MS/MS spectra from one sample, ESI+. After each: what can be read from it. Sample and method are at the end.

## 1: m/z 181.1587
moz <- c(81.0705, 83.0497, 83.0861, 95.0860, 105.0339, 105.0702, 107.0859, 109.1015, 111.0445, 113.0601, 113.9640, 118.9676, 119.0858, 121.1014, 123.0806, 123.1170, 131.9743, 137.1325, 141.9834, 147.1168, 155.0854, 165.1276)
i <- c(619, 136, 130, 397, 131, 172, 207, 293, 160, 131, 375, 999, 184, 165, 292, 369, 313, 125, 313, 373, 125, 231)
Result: Likely formula C12H20O ([M+H]+, ion C12H21O+). Estimated probability 0.82. Eluted at 11.9 min.

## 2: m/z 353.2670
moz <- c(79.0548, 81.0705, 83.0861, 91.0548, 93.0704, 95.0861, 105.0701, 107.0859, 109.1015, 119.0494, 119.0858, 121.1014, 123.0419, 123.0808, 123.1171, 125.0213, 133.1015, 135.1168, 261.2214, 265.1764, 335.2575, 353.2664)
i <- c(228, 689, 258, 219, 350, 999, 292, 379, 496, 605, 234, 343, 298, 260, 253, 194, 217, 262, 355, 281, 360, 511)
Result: Losses from the precursor: H2O to 335.2575. Low-mass fragments fit 135.1168 C10H15+, 121.1014 C9H13+, 109.1015 C8H13+, 107.0859 C8H11+, 105.0701 C8H9+, 95.0861 C7H11+, 93.0704 C7H9+, 81.0705 C6H9+. Eluted at 11.9 min.

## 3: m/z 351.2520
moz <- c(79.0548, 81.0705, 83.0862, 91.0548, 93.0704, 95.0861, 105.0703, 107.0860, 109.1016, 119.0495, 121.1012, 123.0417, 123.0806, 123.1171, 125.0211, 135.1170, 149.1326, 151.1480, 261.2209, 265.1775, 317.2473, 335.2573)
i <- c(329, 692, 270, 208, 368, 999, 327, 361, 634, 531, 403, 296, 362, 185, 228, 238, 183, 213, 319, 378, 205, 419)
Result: Best ion formula, uncertain: C21H35O4+. Estimated probability 0.86. Eluted at 11.9 min.

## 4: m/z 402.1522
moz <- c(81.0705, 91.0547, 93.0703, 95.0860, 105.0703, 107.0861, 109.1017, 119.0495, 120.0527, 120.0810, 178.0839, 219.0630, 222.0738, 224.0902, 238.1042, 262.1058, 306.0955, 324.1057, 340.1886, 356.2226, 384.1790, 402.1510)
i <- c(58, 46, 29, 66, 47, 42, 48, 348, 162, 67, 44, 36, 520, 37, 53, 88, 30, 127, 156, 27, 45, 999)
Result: Losses from the precursor: C6H6 to 324.1057. Likely formula C19H25NO7 ([M+Na]+, ion C19H25NNaO7+). Another ion of the same compound would help confirm this. Estimated probability 0.80. Eluted at 11.9 min.

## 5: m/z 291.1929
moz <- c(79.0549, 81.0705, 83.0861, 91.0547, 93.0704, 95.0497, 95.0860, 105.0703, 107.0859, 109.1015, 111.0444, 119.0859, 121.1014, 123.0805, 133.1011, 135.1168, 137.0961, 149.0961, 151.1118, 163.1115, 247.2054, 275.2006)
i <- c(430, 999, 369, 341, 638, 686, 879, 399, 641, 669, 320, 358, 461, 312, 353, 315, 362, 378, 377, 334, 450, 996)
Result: Best ion formula, uncertain: C16H28NaO3+. Possibly formed in the source. Estimated probability 0.77. Eluted at 12.0 min.

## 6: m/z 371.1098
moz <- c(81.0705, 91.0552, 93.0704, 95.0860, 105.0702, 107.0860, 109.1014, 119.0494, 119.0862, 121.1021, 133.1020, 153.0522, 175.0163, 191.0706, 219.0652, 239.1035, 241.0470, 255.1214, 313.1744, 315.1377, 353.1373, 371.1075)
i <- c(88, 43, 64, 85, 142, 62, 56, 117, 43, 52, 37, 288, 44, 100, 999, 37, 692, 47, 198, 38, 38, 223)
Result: Low-mass fragments fit 109.1014 C8H13+, 107.0860 C8H11+, 105.0702 C8H9+, 95.0860 C7H11+, 93.0704 C7H9+, 81.0705 C6H9+. Eluted at 12.1 min.

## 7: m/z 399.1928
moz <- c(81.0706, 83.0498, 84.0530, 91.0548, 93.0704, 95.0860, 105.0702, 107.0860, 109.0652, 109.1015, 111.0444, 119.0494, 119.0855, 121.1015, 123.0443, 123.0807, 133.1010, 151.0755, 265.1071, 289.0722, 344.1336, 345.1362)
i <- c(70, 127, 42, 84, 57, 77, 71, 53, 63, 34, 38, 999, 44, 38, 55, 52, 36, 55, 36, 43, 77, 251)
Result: Low-mass fragments fit 123.0443 C7H7O2+, 109.0652 C7H9O+, 105.0702 C8H9+, 95.0860 C7H11+, 93.0704 C7H9+, 91.0548 C7H7+, 83.0498 C5H7O+, 81.0706 C6H9+. Candidate ion formulas, none certain: C20H32O6P+ (80% of fragment height). Eluted at 12.1 min.

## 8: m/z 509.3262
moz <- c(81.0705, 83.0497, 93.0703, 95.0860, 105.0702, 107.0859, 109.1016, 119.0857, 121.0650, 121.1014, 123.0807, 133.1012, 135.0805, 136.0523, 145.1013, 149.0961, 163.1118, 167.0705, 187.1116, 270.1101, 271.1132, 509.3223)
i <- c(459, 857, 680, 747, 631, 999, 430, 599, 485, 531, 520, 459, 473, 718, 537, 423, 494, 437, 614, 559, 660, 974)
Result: Low-mass fragments fit 145.1013 C11H13+, 121.1014 C9H13+, 119.0857 C9H11+, 107.0859 C8H11+, 105.0702 C8H9+, 95.0860 C7H11+, 93.0703 C7H9+, 83.0497 C5H7O+. Eluted at 12.1 min.

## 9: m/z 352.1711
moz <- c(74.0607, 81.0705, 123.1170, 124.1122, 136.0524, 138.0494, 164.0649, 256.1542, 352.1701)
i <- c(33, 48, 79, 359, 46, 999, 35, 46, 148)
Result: Low-mass fragments fit 124.1122 C8H14N+, 123.1170 C9H15+. Eluted at 12.1 min.

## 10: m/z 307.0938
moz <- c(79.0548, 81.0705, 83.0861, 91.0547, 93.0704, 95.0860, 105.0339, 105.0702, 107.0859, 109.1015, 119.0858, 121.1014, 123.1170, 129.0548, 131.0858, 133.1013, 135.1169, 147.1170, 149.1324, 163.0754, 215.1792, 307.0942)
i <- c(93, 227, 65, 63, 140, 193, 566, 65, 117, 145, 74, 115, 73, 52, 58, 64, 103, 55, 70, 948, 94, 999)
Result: Likely formula C17H16O4 ([M+Na]+, ion C17H16NaO4+). Estimated probability 0.87. Eluted at 12.1 min.
Structure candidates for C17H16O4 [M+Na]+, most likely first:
- 47% CC(COC(=O)c1ccccc1)OC(=O)c1ccccc1
- 14% 3-benzoyloxypropyl benzoate, O=C(OCCCOC(=O)c1ccccc1)c1ccccc1
- 39% something else

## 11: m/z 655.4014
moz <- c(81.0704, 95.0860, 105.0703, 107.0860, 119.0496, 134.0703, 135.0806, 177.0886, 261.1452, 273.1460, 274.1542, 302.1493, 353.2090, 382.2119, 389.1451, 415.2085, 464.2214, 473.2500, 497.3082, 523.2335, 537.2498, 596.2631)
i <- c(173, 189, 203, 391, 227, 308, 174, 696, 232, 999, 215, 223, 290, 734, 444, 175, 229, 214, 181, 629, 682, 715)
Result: Low-mass fragments fit 135.0806 C9H11O+, 107.0860 C8H11+, 105.0703 C8H9+, 95.0860 C7H11+, 81.0704 C6H9+. Eluted at 12.1 min.

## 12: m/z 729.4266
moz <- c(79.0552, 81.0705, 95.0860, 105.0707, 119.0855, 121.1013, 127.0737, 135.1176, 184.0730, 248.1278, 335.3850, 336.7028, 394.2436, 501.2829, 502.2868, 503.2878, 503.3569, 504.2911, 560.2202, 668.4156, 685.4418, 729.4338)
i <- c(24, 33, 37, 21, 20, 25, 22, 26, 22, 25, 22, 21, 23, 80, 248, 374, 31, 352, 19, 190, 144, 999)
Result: Best ion formula, uncertain: C38H62N2NaO10+. Estimated probability 0.51. Eluted at 12.2 min.

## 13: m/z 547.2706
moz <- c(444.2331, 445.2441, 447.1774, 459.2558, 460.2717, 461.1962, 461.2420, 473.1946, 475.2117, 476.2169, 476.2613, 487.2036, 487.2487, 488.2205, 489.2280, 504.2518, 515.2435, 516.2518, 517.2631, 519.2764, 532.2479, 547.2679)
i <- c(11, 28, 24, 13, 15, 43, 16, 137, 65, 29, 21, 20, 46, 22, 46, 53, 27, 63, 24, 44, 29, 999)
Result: Losses from the precursor: CO to 519.2764. Eluted at 12.2 min.

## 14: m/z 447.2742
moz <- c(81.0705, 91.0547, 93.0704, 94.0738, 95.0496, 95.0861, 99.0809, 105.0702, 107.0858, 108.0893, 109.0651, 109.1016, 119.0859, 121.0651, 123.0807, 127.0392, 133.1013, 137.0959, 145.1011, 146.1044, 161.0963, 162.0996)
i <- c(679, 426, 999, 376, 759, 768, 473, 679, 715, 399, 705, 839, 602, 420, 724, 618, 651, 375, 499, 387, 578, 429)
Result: Best ion formula, uncertain: C26H39O6+. Estimated probability 0.86. Eluted at 12.2 min.

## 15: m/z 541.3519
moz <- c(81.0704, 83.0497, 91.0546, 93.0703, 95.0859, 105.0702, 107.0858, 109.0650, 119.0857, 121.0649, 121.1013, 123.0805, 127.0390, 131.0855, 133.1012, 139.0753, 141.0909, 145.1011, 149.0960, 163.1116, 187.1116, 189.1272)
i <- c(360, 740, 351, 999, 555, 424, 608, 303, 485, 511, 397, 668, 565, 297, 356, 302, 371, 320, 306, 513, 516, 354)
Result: Likely formula C33H48O6 ([M+H]+, ion C33H49O6+). Estimated probability 0.74. Eluted at 12.2 min.
Structure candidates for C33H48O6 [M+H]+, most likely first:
- 19% Leptomycin, CCC(C=CC1OC(=O)C=CC1C)=CC(C)CC=CC(C)=CC(C)C(=O)C(C)C(O)C(C)CC(C)=CC(=O)O
- 81% something else

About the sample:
Source given for the study: Streptomyces
MS platform: Q Exactive
Extract: methanol
Dataset: Comparative genomics metabolomics analysis of Streptomyces species
